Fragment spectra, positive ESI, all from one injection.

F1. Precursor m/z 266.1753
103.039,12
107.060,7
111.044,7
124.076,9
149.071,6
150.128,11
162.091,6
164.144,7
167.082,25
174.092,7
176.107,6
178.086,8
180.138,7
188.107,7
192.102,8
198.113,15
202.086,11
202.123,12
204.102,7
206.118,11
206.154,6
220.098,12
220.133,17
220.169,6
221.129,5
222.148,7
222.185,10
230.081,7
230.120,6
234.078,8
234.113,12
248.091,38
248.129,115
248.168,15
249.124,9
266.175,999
Composition C15H24NO3+; not identified further. A better scan would help confirm this. RT 0.7 min.

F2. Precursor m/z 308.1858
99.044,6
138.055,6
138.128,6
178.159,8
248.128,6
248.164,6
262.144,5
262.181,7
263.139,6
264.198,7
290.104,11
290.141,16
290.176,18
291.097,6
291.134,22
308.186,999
Best ion formula, uncertain: C17H26NO4+. A better scan would help confirm this. RT 0.7 min.

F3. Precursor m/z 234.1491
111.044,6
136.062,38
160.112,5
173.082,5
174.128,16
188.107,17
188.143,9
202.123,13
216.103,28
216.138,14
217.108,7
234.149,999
Composition C14H20NO2+; not identified further. RT 0.7 min.

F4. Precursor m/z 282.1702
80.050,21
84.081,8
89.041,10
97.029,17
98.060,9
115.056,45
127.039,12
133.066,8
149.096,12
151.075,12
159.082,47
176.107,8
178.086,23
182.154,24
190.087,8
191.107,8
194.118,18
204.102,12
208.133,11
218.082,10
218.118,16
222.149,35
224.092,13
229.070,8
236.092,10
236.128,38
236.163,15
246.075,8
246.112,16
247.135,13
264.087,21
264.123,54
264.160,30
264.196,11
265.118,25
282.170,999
Composition C15H24NO4+; not identified further. A better scan would help confirm this. RT 0.7 min.

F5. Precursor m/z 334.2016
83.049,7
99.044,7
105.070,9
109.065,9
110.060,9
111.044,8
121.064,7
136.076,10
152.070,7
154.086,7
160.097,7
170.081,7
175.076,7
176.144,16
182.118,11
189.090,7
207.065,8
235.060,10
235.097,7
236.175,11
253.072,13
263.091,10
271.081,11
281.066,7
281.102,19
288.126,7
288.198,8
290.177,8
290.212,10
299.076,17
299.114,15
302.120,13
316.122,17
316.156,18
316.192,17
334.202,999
Best ion formula, uncertain: C19H28NO4+. RT 0.8 min.

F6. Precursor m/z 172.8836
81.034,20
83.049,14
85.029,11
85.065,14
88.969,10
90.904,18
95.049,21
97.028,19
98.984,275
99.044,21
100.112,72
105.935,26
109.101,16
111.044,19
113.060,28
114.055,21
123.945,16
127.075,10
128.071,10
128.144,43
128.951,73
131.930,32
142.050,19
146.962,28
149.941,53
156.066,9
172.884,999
No annotation. RT 0.8 min.

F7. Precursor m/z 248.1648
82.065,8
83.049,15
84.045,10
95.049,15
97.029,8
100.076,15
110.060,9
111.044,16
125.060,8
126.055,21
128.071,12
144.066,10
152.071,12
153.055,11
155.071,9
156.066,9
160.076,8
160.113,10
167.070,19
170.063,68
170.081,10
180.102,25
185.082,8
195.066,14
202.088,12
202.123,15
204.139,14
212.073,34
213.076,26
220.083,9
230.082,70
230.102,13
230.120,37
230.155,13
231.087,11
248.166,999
Best ion formula, uncertain: C15H22NO2+. RT 0.8 min.

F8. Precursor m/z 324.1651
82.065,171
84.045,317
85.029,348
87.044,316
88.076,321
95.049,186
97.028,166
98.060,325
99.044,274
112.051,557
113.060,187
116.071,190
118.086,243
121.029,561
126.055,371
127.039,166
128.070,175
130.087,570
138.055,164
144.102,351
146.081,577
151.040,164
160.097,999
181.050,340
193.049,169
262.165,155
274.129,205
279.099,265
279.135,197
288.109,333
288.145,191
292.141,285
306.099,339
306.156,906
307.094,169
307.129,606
C13H26NO8+; most likely C13H25NO8 as [M+H]+. No structure assigned. RT 0.8 min.

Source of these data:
Source given for the study: Ocean Environmental Samples
Acquired on: Q Exactive
Method: Q Exactive LC-MS
Title: 220420 PlumesBlooms EnvMetabOrbi
